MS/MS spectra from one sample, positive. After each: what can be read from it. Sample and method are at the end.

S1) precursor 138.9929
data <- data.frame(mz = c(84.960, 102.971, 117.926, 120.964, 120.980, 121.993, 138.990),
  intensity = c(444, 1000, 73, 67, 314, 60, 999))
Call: Probably not a sample metabolite as such: calcium adduct ion, CaCH7O5+. (p = 0.79). Eluted at 5.6 min.

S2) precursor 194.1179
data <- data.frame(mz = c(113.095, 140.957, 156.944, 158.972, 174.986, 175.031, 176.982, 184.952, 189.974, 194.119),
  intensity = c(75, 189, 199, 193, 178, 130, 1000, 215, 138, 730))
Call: Best ion formula, uncertain: C11H16NO2+. This scan alone may not settle the call. Some main peaks are unassigned, so the spectrum may be mixed. Eluted at 5.5 min.

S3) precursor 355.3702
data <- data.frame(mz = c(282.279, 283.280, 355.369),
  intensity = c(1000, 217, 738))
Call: Best ion formula, uncertain: C22H47N2O+. This scan alone may not settle the call. (p = 0.76). Eluted at 5.7 min.
Fragment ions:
  282.279 = C18H36NO+ (loss of C4H11N)
  355.369 = C22H47N2O+ (precursor)

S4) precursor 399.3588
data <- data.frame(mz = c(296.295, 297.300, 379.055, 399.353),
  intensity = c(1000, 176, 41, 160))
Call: [M+H]+ of C23H46N2O3; a weak lead is pendecamaine, CCCCCCCCCCCCCCCC(=O)NCCC[N+](C)(C)CC(=O)[O-] or something close to it. This scan alone may not settle the call. (p = 0.70). Eluted at 5.7 min.
Fragment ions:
  296.295 = C19H38NO+
Candidates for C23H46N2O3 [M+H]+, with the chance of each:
  70% pendecamaine, CCCCCCCCCCCCCCCC(=O)NCCC[N+](C)(C)CC(=O)[O-]
  30% none of these

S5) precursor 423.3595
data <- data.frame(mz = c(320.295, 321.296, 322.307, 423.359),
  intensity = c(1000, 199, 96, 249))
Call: Best ion formula, uncertain: C25H47N2O3+. This scan alone may not settle the call. (p = 0.72). Eluted at 5.6 min.
Fragment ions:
  320.295 = C21H38NO+
  423.359 = C25H47N2O3+ (precursor)
Candidates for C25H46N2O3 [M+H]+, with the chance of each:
  28% CCCCCC=CCC=CCCCCCCCC(=O)NCCC[N+](C)(C)CC(=O)[O-]
  72% none of these

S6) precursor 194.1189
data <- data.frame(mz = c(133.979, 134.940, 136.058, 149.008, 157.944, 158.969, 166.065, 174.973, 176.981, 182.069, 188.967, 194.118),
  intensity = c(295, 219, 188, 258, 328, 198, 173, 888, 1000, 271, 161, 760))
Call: Reads as inorganic or metal-containing ion. This scan alone may not settle the call. (p = 0.75). Eluted at 5.6 min.

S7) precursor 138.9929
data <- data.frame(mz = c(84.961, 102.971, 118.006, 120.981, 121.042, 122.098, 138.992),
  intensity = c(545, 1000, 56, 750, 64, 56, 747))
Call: Probably not a sample metabolite as such: calcium adduct ion, CaCH7O5+. (p = 0.79). Eluted at 5.5 min.

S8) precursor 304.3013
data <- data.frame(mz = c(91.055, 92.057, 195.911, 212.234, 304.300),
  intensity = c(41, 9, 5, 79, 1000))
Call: The ion is C21H38N+. This scan alone may not settle the call. Eluted at 5.7 min.

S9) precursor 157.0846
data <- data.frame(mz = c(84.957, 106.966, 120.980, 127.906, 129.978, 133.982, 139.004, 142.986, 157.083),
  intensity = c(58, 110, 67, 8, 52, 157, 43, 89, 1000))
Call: Reads as inorganic or metal-containing ion. (p = 0.80). Eluted at 5.6 min.

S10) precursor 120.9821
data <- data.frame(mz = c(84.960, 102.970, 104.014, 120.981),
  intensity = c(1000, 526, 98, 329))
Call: Reads as inorganic or metal-containing ion. This scan alone may not settle the call. (p = 0.76). Eluted at 5.6 min.

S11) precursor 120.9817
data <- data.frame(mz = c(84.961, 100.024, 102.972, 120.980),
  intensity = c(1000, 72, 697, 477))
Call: Probably not a sample metabolite as such: calcium adduct ion, CaCH5O4+. This scan alone may not settle the call. (p = 0.81). Eluted at 5.6 min.

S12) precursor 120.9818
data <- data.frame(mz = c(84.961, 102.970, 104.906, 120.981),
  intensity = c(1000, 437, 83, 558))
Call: Reads as inorganic or metal-containing ion. This scan alone may not settle the call. (p = 0.77). Eluted at 5.5 min.

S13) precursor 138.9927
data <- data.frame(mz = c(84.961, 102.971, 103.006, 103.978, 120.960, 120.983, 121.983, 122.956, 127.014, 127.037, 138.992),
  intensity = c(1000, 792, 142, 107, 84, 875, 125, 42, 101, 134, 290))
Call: Probably not a sample metabolite as such: calcium adduct ion, CaCH7O5+. (p = 0.79). Eluted at 5.6 min.

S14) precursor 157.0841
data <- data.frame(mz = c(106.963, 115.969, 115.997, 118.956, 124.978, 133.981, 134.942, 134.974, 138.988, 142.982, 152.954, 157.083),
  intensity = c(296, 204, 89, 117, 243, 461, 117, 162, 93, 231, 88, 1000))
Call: Reads as inorganic or metal-containing ion. This scan alone may not settle the call. (p = 0.74). Eluted at 5.5 min.

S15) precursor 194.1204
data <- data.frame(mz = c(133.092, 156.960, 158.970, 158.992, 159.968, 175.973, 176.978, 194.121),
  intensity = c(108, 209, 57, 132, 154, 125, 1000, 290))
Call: Reads as inorganic or metal-containing ion. This scan alone may not settle the call. (p = 0.76). Eluted at 5.5 min.

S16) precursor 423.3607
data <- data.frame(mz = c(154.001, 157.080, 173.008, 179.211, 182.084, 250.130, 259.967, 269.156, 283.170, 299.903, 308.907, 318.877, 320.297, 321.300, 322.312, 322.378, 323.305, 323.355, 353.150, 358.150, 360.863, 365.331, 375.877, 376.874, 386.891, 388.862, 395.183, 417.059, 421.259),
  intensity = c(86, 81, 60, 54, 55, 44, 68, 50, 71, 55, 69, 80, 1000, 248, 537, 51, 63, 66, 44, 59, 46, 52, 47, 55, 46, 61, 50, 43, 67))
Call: Best ion formula, uncertain: C25H47N2O3+. This scan alone may not settle the call. (p = 0.68). Eluted at 5.7 min.
Fragment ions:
  320.297 = C21H38NO+
  322.312 = C21H40NO+
  323.305 = C20H39N2O+
Candidates, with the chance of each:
  27% CCCCCCC(O)CC=CCCCCCCCC(=O)NCCC[N+](C)(C)CC(=O)[O-] as [M+H-H2O]+
  4% CCCCCC=CCC=CCCCCCCCC(=O)NCCC[N+](C)(C)CC(=O)[O-] as [M+H]+
  69% none of these

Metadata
Source: Homo sapiens
Mass spectrometer: maXis
Material: facial skin swab
Clinical group: healthy
Method: C18 reverse phase, ESI positive, maXis
Extract: ethanol-water 1:1
Data set: Shiseido skin samples
Accession: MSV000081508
